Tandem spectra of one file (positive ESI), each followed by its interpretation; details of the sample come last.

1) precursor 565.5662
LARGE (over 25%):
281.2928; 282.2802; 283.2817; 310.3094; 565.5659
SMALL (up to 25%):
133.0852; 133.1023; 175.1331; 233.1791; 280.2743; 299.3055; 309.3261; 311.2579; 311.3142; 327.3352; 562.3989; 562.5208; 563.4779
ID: Best ion formula, uncertain: C36H73N2O2+. Elutes at 9.1 min.

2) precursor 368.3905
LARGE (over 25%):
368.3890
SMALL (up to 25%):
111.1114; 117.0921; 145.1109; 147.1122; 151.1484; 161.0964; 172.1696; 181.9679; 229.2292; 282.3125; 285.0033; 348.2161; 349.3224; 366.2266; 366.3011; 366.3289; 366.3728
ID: Best ion formula, uncertain: C24H50NO+. A better scan would help confirm this. Elutes at 8.9 min.

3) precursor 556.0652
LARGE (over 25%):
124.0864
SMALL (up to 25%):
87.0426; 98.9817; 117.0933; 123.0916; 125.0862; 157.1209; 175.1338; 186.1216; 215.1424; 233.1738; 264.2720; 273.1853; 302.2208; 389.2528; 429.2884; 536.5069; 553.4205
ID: Fragments with one fitting formula: 124.0864 C6H10N3+, 123.0916 C7H11N2+. Formula: undetermined. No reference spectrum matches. Elutes at 8.9 min.

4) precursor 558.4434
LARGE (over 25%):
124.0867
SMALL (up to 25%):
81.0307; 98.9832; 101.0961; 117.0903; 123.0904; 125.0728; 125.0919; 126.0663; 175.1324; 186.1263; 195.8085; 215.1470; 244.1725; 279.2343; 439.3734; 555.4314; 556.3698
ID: Fragments with one fitting formula: 124.0867 C6H10N3+, 101.0961 C6H13O+. Formula: undetermined. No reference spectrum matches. Elutes at 8.9 min.

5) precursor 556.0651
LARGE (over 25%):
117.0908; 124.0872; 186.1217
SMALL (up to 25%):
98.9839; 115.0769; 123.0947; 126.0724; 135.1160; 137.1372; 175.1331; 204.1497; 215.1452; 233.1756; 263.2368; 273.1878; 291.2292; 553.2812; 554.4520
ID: Fragments with one fitting formula: 124.0872 C6H10N3+, 117.0908 C6H13O2+. Formula: undetermined. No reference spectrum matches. Elutes at 8.8 min.

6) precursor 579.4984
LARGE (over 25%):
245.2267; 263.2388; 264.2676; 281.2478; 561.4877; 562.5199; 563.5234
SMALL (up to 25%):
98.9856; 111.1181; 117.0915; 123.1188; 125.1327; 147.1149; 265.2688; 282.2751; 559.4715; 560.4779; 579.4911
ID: Best ion formula, uncertain: C36H67O5+. A better scan would help confirm this. Elutes at 8.9 min.

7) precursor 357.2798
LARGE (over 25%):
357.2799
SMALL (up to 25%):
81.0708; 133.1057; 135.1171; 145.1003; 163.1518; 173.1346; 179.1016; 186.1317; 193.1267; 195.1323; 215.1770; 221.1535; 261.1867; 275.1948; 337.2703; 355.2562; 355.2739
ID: The ion is C24H37O2+. A better scan would help confirm this. Elutes at 8.9 min.

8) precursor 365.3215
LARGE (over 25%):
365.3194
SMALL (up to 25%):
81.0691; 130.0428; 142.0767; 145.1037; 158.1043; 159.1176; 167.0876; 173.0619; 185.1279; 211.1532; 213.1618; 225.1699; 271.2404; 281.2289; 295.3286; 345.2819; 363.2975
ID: Best ion formula, uncertain: C27H41+. A better scan would help confirm this. Elutes at 9.0 min.

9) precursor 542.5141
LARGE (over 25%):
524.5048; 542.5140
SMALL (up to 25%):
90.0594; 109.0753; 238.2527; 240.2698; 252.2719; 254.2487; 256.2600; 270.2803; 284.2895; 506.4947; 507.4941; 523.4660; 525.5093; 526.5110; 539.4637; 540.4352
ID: Likely formula C33H67NO4 ([M+H]+, ion C33H68NO4+). A better scan would help confirm this. (p = 0.83). Elutes at 9.1 min.
Annotated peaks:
- 238.2527 = C16H32N+
- 254.2487 = C16H32NO+
- 270.2803 = C17H36NO+
- 506.4947 = C33H64NO2+ (2 H2O lost)
- 524.5048 = C33H66NO3+ (H2O lost)
- 542.5140 = C33H68NO4+ (precursor)

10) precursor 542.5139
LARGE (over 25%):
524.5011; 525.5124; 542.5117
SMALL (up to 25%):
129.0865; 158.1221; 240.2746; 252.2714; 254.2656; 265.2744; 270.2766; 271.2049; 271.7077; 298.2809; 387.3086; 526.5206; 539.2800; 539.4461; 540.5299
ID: Best ion formula, uncertain: C33H68NO4+. Elutes at 9.1 min.

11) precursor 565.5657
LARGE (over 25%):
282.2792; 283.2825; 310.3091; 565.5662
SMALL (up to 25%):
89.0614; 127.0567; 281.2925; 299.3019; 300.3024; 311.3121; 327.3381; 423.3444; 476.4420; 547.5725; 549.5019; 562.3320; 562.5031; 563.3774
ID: The ion is C36H73N2O2+. A better scan would help confirm this. Elutes at 9.1 min.

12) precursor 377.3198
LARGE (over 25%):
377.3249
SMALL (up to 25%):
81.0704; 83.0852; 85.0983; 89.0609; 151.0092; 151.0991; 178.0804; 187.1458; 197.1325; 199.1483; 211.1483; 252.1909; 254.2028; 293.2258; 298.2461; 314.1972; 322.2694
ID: Fragments with one fitting formula: 83.0852 C6H11+, 81.0704 C6H9+. Formula: undetermined. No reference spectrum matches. Elutes at 9.0 min.

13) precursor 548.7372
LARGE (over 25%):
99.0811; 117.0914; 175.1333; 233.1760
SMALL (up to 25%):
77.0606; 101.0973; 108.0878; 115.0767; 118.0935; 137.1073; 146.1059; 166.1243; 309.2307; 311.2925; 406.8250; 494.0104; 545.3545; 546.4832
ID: Fragments with one fitting formula: 137.1073 C8H13N2+, 117.0914 C6H13O2+, 99.0811 C6H11O+. Formula: undetermined. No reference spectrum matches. Elutes at 8.9 min.

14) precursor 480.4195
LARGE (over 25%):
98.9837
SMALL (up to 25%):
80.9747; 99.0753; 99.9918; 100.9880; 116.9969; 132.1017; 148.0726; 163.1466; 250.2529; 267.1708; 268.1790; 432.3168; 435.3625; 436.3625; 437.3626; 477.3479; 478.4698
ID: Likely formula C26H55O4P ([M+NH4]+, ion C26H59NO4P+). Likely class: Organic phosphoric acids and derivatives. A better scan would help confirm this. (p = 0.76). Elutes at 9.1 min.
Candidates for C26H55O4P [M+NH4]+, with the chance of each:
- didodecyl ethyl phosphate, CCCCCCCCCCCCOP(=O)(OCC)OCCCCCCCCCCCC 26%
- not listed 74%
Annotated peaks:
- 98.9837 = H4O4P+
- 250.2529 = C17H32N+

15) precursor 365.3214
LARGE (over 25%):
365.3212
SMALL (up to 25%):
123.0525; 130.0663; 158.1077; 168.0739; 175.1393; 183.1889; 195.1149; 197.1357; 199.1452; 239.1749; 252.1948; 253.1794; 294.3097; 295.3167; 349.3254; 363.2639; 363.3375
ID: Best ion formula, uncertain: C27H41+. A better scan would help confirm this. Elutes at 9.1 min.

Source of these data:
Species: Homo sapiens
Acquired on: maXis impact HD
Material: stool (fecal swab)
Method: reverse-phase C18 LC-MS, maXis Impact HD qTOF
Extract: 90% ethanol-water
Study: American Gut Phase 1 - Metabolomics
